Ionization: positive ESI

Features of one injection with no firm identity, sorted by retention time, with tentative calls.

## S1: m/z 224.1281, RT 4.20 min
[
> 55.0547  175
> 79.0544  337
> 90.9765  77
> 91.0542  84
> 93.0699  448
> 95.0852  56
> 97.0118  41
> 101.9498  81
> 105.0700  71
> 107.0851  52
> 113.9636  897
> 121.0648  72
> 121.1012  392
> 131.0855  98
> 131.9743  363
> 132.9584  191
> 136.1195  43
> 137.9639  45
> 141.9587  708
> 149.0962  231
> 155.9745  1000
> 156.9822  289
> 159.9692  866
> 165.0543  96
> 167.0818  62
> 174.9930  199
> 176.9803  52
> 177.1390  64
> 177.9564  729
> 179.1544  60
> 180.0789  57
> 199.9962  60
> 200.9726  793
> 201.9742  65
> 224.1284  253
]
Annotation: Ion formula C12H18NO3+; adduct and structure open. A better scan would help confirm this. Much of the strong signal is not assigned to this ion.

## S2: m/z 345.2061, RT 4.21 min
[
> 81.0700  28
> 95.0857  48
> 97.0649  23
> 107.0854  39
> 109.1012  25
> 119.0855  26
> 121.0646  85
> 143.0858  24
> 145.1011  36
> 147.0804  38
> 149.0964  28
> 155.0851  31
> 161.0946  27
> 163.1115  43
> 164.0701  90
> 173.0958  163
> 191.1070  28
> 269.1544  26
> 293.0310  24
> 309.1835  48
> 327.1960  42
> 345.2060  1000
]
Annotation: Likely formula C21H28O4 ([M+H]+, ion C21H29O4+). Confidence 0.81.
Peak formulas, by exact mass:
- m/z 81.0700 C6H9+
- m/z 95.0857 C7H11+
- m/z 97.0649 C6H9O+
- m/z 107.0854 C8H11+
- m/z 109.1012 C8H13+
- m/z 119.0855 C9H11+
- m/z 121.0646 C8H9O+
- m/z 143.0858 C11H11+
- m/z 145.1011 C11H13+
- m/z 147.0804 C10H11O+
- m/z 149.0964 C10H13O+
- m/z 155.0851 C12H11+
- m/z 163.1115 C11H15O+
- m/z 173.0958 C12H13O+
- m/z 191.1070 C12H15O2+
- m/z 269.1544 C18H21O2+ loss of C3H8O2
- m/z 309.1835 C21H25O2+ loss of 2 H2O
- m/z 327.1960 C21H27O3+ loss of H2O
- m/z 345.2060 C21H29O4+ (precursor)
Chance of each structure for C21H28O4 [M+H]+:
- 44% 21-hydroxypregn-4-ene-3,11,20-trione, CC12CCC(=O)C=C1CCC1C2C(=O)CC2(C)C(C(=O)CO)CCC12
- 13% CC12CC3OC34C(CCC3=CC(=O)CCC34C)C1CCC2C(=O)CO
- 5% CC(=O)C1CC(O)C2C3CCC4=CC(=O)CCC4(C)C3C(=O)CC12C
- 4% CC12CCC(=O)C=C1CC(O)C1C2=CCC2(C)C(C(=O)CO)CCC12
- 4% CC12C(=CC(=O)CC1O)CCC1C2=CCC2(C)C(C(=O)CO)CCC12
- 30% not listed

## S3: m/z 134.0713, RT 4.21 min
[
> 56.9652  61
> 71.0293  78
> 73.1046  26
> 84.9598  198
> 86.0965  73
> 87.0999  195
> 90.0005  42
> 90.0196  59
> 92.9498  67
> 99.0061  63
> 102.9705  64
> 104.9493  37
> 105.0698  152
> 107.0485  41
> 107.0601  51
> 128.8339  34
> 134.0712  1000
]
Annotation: Tentative composition C7H8N3+. This spectrum alone may not be enough to confirm it.

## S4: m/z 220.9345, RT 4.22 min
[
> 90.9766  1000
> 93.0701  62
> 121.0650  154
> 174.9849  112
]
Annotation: No annotation.

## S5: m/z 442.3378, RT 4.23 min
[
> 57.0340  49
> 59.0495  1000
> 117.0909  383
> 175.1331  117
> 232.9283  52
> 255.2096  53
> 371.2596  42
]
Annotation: Likely PPG (7), CC(O)COC(C)COC(C)COC(C)COC(C)COC(C)COC(C)CO (C21H44O8, [M+NH4]+). Class: Organooxygen compounds. Confidence 0.84.
Peak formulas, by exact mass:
- m/z 57.0340 C3H5O+
- m/z 59.0495 C3H7O+
- m/z 117.0909 C6H13O2+
- m/z 175.1331 C9H19O3+
Chance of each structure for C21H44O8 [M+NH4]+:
- 84% PPG (7), CC(O)COC(C)COC(C)COC(C)COC(C)COC(C)COC(C)CO
- 3% CC(O)COCC(C)OCC(C)OCC(C)OCC(C)OCC(C)OCC(C)O
- 13% not listed

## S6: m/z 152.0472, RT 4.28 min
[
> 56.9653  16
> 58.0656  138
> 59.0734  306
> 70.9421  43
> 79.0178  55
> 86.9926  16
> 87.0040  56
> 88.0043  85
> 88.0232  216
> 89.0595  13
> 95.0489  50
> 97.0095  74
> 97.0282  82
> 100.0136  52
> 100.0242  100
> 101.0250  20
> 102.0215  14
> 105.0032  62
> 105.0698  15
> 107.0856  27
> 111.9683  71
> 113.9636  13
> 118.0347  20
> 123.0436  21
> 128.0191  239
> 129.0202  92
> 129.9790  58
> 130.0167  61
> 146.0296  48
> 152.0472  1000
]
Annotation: Tentative composition C6H11KNO+. Another ion of the same compound would help confirm this.

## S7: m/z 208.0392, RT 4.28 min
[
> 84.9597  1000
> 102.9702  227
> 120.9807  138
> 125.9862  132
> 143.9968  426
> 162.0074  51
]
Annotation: Likely calcium adduct ion: CaC7H10N3O2+. Confidence 0.80.

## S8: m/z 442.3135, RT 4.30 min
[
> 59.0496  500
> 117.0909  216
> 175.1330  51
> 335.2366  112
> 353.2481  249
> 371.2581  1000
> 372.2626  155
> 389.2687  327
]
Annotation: Low-mass fragments fit 117.0909 C6H13O2+, 59.0496 C3H7O+.
